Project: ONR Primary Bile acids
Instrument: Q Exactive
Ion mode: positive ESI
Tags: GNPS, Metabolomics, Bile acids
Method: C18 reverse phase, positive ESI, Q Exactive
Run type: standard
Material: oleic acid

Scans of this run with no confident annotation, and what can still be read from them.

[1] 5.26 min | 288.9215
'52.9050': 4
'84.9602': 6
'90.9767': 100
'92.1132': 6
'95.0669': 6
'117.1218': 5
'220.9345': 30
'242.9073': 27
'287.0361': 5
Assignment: Likely inorganic or metal-containing ion. This scan alone may not settle the call.

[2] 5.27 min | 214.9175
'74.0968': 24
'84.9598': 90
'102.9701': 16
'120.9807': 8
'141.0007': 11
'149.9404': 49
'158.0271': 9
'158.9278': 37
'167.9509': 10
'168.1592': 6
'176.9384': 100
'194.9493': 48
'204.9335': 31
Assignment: Likely inorganic or metal-containing ion.

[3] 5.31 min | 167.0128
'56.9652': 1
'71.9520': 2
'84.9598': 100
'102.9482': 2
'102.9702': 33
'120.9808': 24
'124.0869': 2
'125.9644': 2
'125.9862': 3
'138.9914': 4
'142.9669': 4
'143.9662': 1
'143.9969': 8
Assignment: Likely inorganic or metal-containing ion.

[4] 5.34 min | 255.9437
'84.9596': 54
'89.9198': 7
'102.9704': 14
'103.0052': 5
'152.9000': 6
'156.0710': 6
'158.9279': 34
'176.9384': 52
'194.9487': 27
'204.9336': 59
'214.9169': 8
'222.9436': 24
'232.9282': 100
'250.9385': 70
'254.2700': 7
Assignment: Likely inorganic or metal-containing ion.

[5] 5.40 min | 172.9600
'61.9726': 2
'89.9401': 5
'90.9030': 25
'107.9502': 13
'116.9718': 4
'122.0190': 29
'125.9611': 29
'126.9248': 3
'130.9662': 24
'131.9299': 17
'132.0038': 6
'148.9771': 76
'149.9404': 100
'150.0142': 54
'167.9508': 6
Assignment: Likely inorganic or metal-containing ion.

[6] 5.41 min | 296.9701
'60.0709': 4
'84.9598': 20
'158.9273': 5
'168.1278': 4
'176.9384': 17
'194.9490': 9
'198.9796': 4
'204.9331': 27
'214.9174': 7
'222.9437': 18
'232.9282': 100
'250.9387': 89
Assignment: Likely inorganic or metal-containing ion.

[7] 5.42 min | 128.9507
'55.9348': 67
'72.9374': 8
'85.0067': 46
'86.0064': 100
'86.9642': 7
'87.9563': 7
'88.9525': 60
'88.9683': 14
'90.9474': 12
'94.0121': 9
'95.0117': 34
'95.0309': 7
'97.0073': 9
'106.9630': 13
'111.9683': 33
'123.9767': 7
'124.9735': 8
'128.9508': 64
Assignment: Likely inorganic or metal-containing ion. This scan alone may not settle the call.

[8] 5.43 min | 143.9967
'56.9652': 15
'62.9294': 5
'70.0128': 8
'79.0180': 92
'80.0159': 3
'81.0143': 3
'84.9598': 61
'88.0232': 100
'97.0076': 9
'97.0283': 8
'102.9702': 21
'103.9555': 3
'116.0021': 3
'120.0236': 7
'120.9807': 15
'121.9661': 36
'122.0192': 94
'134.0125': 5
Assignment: Formula: undetermined. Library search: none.

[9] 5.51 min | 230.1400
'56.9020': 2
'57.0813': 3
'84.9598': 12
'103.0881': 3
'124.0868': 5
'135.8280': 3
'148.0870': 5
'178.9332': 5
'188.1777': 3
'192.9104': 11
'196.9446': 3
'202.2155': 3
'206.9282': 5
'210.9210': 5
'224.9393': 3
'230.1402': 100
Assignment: Formula: undetermined. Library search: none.

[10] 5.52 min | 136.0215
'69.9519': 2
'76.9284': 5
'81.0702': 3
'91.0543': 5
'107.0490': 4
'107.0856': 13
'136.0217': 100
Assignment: Formula: undetermined. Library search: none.

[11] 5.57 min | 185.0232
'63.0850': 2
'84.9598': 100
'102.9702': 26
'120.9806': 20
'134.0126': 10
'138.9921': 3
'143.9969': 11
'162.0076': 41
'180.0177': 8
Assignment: Reads as calcium adduct ion (CaC5H9N2O3+).

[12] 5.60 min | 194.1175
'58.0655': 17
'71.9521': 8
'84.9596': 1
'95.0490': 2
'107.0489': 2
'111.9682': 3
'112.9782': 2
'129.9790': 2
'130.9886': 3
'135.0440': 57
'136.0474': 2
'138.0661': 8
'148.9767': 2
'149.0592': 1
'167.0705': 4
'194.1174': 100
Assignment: Likely formula C11H16NO2 ([M]+, ion C11H16NO2+).
Possible structures for C11H16NO2 [M]+ (probability): 48% (4-carboxyphenyl)methyl-trimethylazanium, C[N+](C)(C)Cc1ccc(C(=O)O)cc1 | 3% (3-carboxyphenyl)methyl-trimethylazanium, C[N+](C)(C)Cc1cccc(C(=O)O)c1 | 49% something else
Peak assignments: 58.0655 = C3H8N+ | 107.0489 = C7H7O+ (C4H9NO lost) | 135.0440 = C8H7O2+ (C3H9N lost) | 194.1174 = C11H16NO2+ precursor

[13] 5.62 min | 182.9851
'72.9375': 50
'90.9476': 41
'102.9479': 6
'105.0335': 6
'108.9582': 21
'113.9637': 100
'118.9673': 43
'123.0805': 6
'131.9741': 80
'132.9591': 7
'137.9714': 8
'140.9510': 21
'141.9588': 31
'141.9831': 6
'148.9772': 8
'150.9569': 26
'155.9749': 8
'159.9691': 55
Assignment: Likely inorganic or metal-containing ion.

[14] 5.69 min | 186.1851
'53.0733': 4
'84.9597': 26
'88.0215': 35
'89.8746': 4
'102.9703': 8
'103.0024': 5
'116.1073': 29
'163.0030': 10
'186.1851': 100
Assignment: Likely formula C11H23NO ([M+H]+, ion C11H24NO+).

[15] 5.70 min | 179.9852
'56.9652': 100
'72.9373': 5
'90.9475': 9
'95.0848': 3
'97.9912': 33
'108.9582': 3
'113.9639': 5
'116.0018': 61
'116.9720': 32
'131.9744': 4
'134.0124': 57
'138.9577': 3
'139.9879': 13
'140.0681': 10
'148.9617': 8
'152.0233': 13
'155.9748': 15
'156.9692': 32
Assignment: Likely inorganic or metal-containing ion.
